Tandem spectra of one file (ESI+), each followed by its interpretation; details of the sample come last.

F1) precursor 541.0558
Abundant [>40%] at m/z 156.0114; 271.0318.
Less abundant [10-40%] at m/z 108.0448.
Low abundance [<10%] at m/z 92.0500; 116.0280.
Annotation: The ion at 271.0318 would be the monomer if this is a proton-bound dimer. RT 5.5 min.

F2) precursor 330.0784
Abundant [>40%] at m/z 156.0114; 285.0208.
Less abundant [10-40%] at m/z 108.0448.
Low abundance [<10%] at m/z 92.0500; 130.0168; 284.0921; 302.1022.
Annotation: Losses from the precursor: C2H7N to 285.0208. Candidate ion formulas, none certain: C9H20N3O6S2+ (92% of fragment height). RT 6.3 min.

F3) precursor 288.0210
Abundant [>40%] at m/z 108.0448 [C6H6NO+]; 109.0482; 156.0115 [C6H6NO2S+]; 157.0151; 288.0209 [C10H11ClN3O3S+ precursor].
Less abundant [10-40%] at m/z 92.0501 [C6H6N+]; 93.0532; 158.0067; 159.0100 [C4H5N3O2S+•].
Low abundance [<10%] at m/z 110.0606; 111.0638; 132.0138; 133.0173.
Annotation: [M+H]+ of C10H10ClN3O3S; best candidate, uncertain: Cc1onc(NS(=O)(=O)c2ccc(N)cc2)c1Cl. Estimated probability 0.65. RT 6.3 min.
Ranked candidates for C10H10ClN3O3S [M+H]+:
  Cc1onc(NS(=O)(=O)c2ccc(N)cc2)c1Cl, p=0.65
  other, p=0.35

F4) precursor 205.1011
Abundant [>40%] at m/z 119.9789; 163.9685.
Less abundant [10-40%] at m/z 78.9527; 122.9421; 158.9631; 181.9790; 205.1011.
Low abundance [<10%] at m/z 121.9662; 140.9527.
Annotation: Composition C16H13+; not identified further. May be an in-source fragment. Some main peaks are unassigned, so the spectrum may be mixed. RT 8.1 min.

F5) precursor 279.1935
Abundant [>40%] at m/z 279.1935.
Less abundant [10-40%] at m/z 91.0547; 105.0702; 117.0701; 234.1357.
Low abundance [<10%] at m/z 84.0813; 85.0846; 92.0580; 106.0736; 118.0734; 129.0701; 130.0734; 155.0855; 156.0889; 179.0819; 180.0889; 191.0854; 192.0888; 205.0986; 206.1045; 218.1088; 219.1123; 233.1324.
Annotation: Tentative composition C20H24N+. The selected precursor is its M+1 isotope peak. RT 8.1 min.

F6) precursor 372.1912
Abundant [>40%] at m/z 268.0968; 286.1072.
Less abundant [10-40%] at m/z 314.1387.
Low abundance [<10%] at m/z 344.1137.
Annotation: Candidate ion formulas, none certain: C20H26N3O4+ (88% of fragment height). If right, neutral C20H25N3O4, [M+H]+. If C20H26N3O4+: fragments: 314.1387 C18H20NO4+, 286.1072 C16H16NO4+, 268.0968 C16H14NO3+. RT 11.4 min.

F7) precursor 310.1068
Abundant [>40%] at m/z 310.1072 [C18H16NO4+ precursor].
Less abundant [10-40%] at m/z 238.0862 [C15H12NO2+ loss of C3H4O2]; 282.0760 [C16H12NO4+ loss of C2H4].
Low abundance [<10%] at m/z 182.0591; 210.0556 [C13H8NO2+]; 210.0912; 238.1104.
Annotation: Tentative composition C18H16NO4+. Estimated probability 0.58. RT 11.5 min.

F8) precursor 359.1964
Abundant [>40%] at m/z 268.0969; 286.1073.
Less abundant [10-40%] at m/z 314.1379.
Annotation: Tentative composition C20H27N2O4+. Some main peaks are unassigned, so the spectrum may be mixed. RT 11.7 min.

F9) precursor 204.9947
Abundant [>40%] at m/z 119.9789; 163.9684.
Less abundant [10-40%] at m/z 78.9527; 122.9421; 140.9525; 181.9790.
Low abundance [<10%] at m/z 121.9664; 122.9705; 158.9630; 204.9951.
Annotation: Reads as inorganic or metal-containing ion. Estimated probability 0.80. RT 14.8 min.

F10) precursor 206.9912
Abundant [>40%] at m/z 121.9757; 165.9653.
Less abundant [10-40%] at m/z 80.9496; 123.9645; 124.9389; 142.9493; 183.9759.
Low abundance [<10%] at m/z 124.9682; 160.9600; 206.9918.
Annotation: Reads as inorganic or metal-containing ion. Estimated probability 0.80. RT 15.1 min.

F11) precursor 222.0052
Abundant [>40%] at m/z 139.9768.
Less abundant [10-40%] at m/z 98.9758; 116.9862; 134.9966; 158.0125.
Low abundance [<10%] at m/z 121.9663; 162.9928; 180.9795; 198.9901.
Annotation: Reads as inorganic or metal-containing ion. Estimated probability 0.80. RT 15.1 min.

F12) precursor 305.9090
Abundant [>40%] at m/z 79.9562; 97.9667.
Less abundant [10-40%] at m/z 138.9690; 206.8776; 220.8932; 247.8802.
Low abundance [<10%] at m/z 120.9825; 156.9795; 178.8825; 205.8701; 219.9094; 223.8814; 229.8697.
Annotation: Reads as inorganic or metal-containing ion. Estimated probability 0.80. RT 15.1 min.

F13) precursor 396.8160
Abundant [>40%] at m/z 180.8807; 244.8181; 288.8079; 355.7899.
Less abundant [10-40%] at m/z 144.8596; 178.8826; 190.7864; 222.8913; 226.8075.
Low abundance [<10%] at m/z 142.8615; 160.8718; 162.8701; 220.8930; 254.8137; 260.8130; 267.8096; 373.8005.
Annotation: Reads as inorganic or metal-containing ion. Estimated probability 0.80. RT 15.1 min.

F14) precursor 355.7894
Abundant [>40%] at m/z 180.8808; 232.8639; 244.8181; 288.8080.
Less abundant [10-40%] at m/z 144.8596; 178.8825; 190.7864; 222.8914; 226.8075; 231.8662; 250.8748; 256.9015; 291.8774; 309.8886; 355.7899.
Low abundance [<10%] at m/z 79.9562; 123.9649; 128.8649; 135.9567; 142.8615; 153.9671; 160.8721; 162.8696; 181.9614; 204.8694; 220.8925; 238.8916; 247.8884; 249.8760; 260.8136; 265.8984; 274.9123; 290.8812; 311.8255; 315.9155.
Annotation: Reads as inorganic or metal-containing ion. Estimated probability 0.80. RT 15.1 min.

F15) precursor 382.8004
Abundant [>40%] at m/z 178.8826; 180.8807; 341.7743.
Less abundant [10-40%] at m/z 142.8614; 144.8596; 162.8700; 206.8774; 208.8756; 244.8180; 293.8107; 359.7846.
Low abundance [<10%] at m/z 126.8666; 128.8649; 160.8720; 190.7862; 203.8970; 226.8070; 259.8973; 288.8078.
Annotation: Reads as inorganic or metal-containing ion. Estimated probability 0.80. RT 15.1 min.

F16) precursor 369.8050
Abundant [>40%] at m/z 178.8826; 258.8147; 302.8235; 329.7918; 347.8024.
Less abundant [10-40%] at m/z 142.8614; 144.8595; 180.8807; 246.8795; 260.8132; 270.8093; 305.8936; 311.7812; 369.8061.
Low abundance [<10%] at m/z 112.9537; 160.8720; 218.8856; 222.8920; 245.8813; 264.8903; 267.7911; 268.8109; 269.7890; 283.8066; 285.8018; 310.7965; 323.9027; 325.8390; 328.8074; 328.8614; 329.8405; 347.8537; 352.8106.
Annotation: Reads as inorganic or metal-containing ion. Estimated probability 0.80. RT 15.1 min.

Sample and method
Instrument: Q Exactive
Run details: run type: pooled QC
Title: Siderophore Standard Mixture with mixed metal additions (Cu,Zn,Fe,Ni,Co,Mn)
Tags: metal addition, siderophore, ionophore, copper, iron, zinc
